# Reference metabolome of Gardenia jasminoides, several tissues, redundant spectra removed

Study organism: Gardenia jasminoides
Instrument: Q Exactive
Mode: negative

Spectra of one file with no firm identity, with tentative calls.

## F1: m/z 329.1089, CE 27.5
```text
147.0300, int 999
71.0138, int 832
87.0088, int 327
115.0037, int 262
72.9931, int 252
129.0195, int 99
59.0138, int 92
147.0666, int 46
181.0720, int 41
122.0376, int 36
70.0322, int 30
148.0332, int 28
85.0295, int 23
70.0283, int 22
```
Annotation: Ion formula probably C11H21O11-.
Annotated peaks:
- 59.0138: C2H3O2-
- 71.0138: C3H3O2-
- 72.9931: C2HO3-
- 87.0088: C3H3O3-
- 115.0037: C4H3O4-
- 129.0195: C5H5O4-
- 147.0300: C5H7O5-
- 147.0666: C6H11O4-
- 181.0720: C6H13O6-

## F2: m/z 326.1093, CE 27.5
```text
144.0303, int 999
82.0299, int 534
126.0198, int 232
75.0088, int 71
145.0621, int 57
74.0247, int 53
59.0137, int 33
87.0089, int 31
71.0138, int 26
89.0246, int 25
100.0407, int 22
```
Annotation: Ion formula probably C11H20NO10-.
Annotated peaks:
- 74.0247: C2H4NO2-
- 75.0088: C2H3O3-
- 82.0299: C4H4NO-
- 126.0198: C5H4NO3-
- 144.0303: C5H6NO4-
Chance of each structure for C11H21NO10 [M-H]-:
- 2-[bis(2,3-dihydroxypropoxy)amino]pentanedioic acid, O=C(O)CCC(C(=O)O)N(OCC(O)CO)OCC(O)CO (0.16)
- O=C(CC(O)(CO)CO)C(O)C(O)C(=O)NC(O)(CO)CO (0.06)
- CC(=O)OC(O)(O)C(O)(C(O)C(O)C(O)CO)N(C)C(C)=O (0.04)
- not listed (0.74)

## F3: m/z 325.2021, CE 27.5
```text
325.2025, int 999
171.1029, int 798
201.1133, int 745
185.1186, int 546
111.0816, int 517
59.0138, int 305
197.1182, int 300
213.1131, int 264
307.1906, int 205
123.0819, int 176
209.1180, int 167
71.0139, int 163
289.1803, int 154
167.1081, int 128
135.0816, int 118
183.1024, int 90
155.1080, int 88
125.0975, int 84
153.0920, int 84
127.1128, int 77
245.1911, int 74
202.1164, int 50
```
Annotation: A weak lead: FA 18:3;O3, C18H30O5, [M-H]-.
Annotated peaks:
- 59.0138: C2H3O2-
- 71.0139: C3H3O2-
- 111.0816: C7H11O-
- 123.0819: C8H11O-
- 125.0975: C8H13O-
- 127.1128: C8H15O-
- 135.0816: C9H11O-
- 153.0920: C9H13O2-
- 155.1080: C9H15O2-
- 167.1081: C10H15O2-
- 171.1029: C9H15O3-
- 183.1024: C10H15O3-
- 185.1186: C10H17O3-
- 197.1182: C11H17O3-
- 201.1133: C10H17O4-
- 209.1180: C12H17O3-
- 213.1131: C11H17O4-
- 245.1911: C17H25O- loss of CH4O4
- 325.2025: C18H29O5- (precursor)

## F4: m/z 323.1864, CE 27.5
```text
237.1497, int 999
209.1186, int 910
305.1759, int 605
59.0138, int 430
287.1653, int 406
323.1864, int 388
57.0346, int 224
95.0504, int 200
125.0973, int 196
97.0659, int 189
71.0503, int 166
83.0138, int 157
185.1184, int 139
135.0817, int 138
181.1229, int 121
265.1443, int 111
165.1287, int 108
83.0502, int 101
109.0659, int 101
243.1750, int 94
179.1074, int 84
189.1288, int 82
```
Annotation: A weak lead: FA 18:4;O3, C18H28O5, [M-H]-.
Annotated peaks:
- 57.0346: C3H5O-
- 59.0138: C2H3O2-
- 71.0503: C4H7O-
- 83.0138: C4H3O2-
- 83.0502: C5H7O-
- 95.0504: C6H7O-
- 97.0659: C6H9O-
- 109.0659: C7H9O-
- 125.0973: C8H13O-
- 135.0817: C9H11O-
- 165.1287: C11H17O-
- 179.1074: C11H15O2-
- 181.1229: C11H17O2-
- 185.1184: C10H17O3-
- 189.1288: C13H17O-
- 209.1186: C12H17O3-
- 237.1497: C14H21O3- loss of C4H6O2
- 243.1750: C17H23O- loss of CH4O4
- 265.1443: C15H21O4- loss of C3H6O
- 287.1653: C18H23O3- loss of 2 H2O
- 305.1759: C18H25O4- loss of H2O
- 323.1864: C18H27O5- (precursor)

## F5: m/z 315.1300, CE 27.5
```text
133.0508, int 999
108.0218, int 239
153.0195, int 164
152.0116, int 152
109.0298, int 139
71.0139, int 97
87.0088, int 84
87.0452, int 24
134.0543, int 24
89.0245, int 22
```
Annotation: By mass alone: 133.0508 C5H9O4-, 109.0298 C6H5O2-, 87.0088 C3H3O3-, 71.0139 C3H3O2-.

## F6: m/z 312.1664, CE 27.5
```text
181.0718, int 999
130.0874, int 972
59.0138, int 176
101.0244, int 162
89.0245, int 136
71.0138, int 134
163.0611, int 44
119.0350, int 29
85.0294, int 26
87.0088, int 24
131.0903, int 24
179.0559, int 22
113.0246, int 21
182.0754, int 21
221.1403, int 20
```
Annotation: By mass alone: 130.0874 C6H12NO2-, 101.0244 C4H5O3-, 89.0245 C3H5O3-, 71.0138 C3H3O2-, 59.0138 C2H3O2-.

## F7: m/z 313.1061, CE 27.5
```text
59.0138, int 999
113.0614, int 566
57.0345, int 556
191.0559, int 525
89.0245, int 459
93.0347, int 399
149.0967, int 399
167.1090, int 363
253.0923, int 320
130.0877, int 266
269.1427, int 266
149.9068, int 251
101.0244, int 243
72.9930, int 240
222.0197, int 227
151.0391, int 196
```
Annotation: By mass alone: 130.0877 C6H12NO2-, 113.0614 C6H9O2-, 101.0244 C4H5O3-, 93.0347 C6H5O-, 89.0245 C3H5O3-, 72.9930 C2HO3-, 59.0138 C2H3O2-, 57.0345 C3H5O-.

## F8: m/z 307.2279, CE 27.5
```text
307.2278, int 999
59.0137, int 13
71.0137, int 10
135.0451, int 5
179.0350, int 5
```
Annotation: Ion formula probably C19H31O3-.
Annotated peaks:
- 59.0137: C2H3O2-
- 71.0137: C3H3O2-
- 135.0451: C8H7O2-
- 307.2278: C19H31O3- (precursor)

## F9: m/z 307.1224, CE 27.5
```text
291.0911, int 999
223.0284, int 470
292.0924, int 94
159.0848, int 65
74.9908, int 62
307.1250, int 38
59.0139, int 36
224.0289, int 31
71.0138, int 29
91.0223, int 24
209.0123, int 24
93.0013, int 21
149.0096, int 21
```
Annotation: Candidate ion formulas, none certain: C13H23O6S- 0.82. Top candidate: [M-H]- of C13H24O6S. If C13H23O6S-: fragments: 291.0911 C12H19O6S-, 223.0284 C7H11O6S-, 159.0848 C8H15OS-, 74.9908 C2H3OS-.

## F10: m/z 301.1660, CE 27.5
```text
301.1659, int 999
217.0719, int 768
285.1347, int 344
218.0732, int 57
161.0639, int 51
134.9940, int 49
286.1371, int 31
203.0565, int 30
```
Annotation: Candidate ion formulas, none certain: C15H25O6- 0.83. Top candidate: [M-H]- of C15H26O6. If C15H25O6-: peaks explained: 285.1347 C14H21O6-, 217.0719 C9H13O6-, 134.9940 C3H3O6-.

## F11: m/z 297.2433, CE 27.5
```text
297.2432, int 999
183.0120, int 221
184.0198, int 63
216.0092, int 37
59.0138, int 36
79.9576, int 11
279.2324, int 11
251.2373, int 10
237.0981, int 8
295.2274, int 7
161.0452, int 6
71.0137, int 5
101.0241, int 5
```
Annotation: Ion formula C18H33O3-; adduct and structure open.

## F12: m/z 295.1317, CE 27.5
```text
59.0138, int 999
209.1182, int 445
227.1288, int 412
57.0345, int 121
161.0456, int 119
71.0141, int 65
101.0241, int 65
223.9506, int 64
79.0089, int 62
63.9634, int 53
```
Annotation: Candidate ion formulas, none certain: C12H24O6P- 0.89. Top candidate: [M-H]- of C12H25O6P. If C12H24O6P-: fragments: 209.1182 C12H17O3-, 101.0241 C4H5O3-, 71.0141 C3H3O2-, 59.0138 C2H3O2-, 57.0345 C3H5O-.

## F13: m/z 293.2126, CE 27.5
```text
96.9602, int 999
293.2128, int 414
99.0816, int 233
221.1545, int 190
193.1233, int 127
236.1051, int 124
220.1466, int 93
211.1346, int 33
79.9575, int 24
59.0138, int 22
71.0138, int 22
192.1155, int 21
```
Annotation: Ion formula C18H29O3-; adduct and structure open.

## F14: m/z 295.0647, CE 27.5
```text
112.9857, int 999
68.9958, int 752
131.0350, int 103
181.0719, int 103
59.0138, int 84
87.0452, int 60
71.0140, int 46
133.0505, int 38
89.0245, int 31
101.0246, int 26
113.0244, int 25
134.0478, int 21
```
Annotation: By mass alone: 131.0350 C5H7O4-, 87.0452 C4H7O2-, 59.0138 C2H3O2-.

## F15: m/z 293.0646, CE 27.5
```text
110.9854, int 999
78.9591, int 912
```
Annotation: Ion formula probably C7H18O10P-.
Annotated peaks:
- 78.9591: O3P-
- 110.9854: CH4O4P-

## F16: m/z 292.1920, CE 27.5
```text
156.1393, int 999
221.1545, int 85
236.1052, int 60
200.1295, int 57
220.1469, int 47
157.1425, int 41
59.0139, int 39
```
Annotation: Likely Nonivamide, CCCCCCCCC(=O)NCc1ccc(O)c(OC)c1 (C17H27NO3, [M-H]-). Class: Phenols.
Annotated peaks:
- 156.1393: C9H18NO- (piece *NC(=O)CCCCCCCC)
- 200.1295: C10H18NO3- loss of C7H8
- 221.1545: C14H21O2- loss of C3H5NO
Chance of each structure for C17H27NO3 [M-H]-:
- Nonivamide, CCCCCCCCC(=O)NCc1ccc(O)c(OC)c1 (0.74)
- Nordihydrocapsaicin, COc1cc(CNC(=O)CCCCCC(C)C)ccc1O (0.16)
- not listed (0.10)

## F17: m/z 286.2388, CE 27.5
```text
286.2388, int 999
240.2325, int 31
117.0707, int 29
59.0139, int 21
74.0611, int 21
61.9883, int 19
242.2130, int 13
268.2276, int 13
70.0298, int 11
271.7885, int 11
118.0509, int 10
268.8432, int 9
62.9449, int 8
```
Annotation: Ion formula C16H32NO3-; adduct and structure open.
Annotated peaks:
- 59.0139: C2H3O2-
- 70.0298: C3H4NO-
- 74.0611: C3H8NO-
- 117.0707: C9H9-
- 118.0509: C4H8NO3-
- 242.2130: C14H28NO2- loss of C2H4O
- 286.2388: C16H32NO3- (precursor)

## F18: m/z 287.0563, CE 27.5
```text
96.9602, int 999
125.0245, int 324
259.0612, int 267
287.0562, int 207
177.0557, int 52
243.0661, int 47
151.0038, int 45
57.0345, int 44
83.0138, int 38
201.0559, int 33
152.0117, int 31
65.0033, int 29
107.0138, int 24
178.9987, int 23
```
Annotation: Losses from the precursor: CO to 259.0612. By mass alone: 125.0245 C6H5O3-.

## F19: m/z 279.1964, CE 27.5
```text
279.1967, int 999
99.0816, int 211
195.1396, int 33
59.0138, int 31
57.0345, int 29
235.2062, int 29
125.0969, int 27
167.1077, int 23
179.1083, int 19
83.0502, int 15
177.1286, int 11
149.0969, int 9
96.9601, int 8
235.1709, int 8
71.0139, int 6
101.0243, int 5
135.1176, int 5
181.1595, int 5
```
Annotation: Likely the lipid FA 17:3;O (C17H28O3, [M-H]-).
Annotated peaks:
- 57.0345: C3H5O-
- 59.0138: C2H3O2-
- 83.0502: C5H7O-
- 99.0816: C6H11O-
- 125.0969: C8H13O-
- 149.0969: C10H13O-
- 167.1077: C10H15O2-
- 177.1286: C12H17O-
- 179.1083: C11H15O2-
- 195.1396: C12H19O2- loss of C5H8O
- 279.1967: C17H27O3- (precursor)

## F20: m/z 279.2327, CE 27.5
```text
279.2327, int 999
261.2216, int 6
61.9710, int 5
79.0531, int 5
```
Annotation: C18H31O2-; most likely C18H32O2 as [M-H]-. No structure assigned.

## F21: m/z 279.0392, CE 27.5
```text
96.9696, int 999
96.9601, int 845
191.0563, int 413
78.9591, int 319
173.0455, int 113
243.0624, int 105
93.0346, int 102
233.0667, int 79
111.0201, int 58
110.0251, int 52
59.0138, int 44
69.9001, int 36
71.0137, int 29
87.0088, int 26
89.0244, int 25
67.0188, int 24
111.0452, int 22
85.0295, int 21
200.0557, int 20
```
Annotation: Ion formula probably C8H12N2O7P-.

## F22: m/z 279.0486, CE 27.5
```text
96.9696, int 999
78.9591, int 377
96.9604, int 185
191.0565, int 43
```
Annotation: Ion formula probably C6H16O10P-.
Annotated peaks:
- 78.9591: O3P-
- 96.9696: H2O4P-
